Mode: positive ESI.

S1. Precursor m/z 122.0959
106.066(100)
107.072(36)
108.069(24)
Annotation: Tentatively N,N-Dimethylaniline, CN(C)c1ccccc1 (C8H11N, [M+H]+). Confidence 0.66. Retention time: 9.1 min.
Possible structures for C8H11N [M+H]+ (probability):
N,N-Dimethylaniline, CN(C)c1ccccc1 (0.66)
something else (0.34)

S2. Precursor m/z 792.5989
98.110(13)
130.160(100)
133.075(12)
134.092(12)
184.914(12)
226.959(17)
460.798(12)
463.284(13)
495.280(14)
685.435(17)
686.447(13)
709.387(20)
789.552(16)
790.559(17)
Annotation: By mass alone: 130.160 C8H20N+. Formula: undetermined. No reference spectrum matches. Retention time: 8.4 min.

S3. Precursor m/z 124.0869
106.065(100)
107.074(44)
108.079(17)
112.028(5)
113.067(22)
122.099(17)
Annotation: Ion formula probably C6H10N3+. This scan alone may not settle the call. Some main peaks are unassigned, so the spectrum may be mixed. Retention time: 8.5 min.

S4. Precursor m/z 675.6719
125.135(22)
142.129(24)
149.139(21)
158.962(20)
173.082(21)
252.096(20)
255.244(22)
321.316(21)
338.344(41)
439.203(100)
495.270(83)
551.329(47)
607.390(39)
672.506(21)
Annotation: Ion formula probably C44H87N2O2+. This scan alone may not settle the call. Some main peaks are unassigned, so the spectrum may be mixed. Retention time: 8.3 min.

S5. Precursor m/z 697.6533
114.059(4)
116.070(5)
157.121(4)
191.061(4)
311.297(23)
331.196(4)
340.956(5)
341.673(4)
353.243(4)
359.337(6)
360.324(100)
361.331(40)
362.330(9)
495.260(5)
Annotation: Ion formula probably C44H86N2NaO2+. This ion alone may not settle the call. Confidence 0.84. Retention time: 8.3 min.

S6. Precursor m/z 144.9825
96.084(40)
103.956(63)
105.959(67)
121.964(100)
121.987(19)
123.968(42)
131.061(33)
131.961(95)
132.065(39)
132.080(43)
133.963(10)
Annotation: Likely inorganic or metal-containing ion. Confidence 0.80. Retention time: 8.8 min.

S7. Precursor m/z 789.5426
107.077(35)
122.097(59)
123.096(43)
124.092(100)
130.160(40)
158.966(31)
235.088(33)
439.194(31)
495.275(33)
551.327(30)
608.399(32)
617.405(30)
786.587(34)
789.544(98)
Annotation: By mass alone: 130.160 C8H20N+. Formula: undetermined. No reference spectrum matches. Retention time: 8.5 min.

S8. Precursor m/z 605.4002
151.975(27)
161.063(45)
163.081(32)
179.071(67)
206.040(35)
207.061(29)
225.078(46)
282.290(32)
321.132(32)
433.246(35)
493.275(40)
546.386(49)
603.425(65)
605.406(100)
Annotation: C33H58NaO8+; most likely C33H58O8 as [M+Na]+. No structure assigned. This scan alone may not settle the call. Confidence 0.72. Retention time: 8.5 min.

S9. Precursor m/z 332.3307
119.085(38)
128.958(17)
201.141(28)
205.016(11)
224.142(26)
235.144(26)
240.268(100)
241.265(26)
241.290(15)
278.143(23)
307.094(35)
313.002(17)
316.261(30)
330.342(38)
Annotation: [M]+ of C23H42N; a weak lead is Benzyl-dimethyl-tetradecylammonium, CCCCCCCCCCCCCC[N+](C)(C)Cc1ccccc1 or something close to it. Some main peaks are unassigned, so the spectrum may be mixed. Retention time: 9.0 min.

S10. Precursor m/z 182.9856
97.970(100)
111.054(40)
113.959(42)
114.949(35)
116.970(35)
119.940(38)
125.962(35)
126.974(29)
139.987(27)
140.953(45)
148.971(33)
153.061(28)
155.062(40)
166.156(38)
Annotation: Likely inorganic or metal-containing ion. This scan alone may not settle the call. Confidence 0.70. Retention time: 9.6 min.

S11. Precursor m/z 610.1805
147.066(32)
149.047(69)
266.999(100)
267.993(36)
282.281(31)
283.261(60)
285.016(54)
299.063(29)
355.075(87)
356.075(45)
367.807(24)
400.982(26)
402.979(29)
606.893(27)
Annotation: Ion formula probably C27H32NO15+. This scan alone may not settle the call. Confidence 0.56. Retention time: 9.0 min.

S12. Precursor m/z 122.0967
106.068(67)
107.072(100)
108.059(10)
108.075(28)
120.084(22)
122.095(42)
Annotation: Ion formula C8H12N+; adduct and structure open. This scan alone may not settle the call. Retention time: 9.0 min.

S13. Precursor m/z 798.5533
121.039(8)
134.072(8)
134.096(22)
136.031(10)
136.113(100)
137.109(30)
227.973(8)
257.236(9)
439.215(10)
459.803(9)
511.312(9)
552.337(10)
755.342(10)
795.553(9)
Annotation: By mass alone: 137.109 C8H13N2+, 136.113 C9H14N+. Formula: undetermined. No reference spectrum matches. Retention time: 8.5 min.

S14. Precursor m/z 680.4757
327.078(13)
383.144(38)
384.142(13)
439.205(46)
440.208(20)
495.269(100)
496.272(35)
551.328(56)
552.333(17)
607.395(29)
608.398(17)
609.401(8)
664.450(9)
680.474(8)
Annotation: [M+NH4]+ of C42H63O4P, probably Tris(2,4-di-tert-butylphenyl)phosphate, CC(C)(C)c1ccc(OP(=O)(Oc2ccc(C(C)(C)C)cc2C(C)(C)C)Oc2ccc(C(C)(C)C)cc2C(C)(C)C)c(C(C)(C)C)c1. Likely class: Organic phosphoric acids and derivatives. Confidence 0.82. Retention time: 8.4 min.
Possible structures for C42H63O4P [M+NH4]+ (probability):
Tris(2,4-di-tert-butylphenyl)phosphate, CC(C)(C)c1ccc(OP(=O)(Oc2ccc(C(C)(C)C)cc2C(C)(C)C)Oc2ccc(C(C)(C)C)cc2C(C)(C)C)c(C(C)(C)C)c1 (0.82)
something else (0.18)

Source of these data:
Mass spectrometer: maXis
Run details: method: Bruker maXis qTOF, positive ESI, C18 reversed phase LC-MS/MS; run type: standard
Data set: NIH Natural Products Library
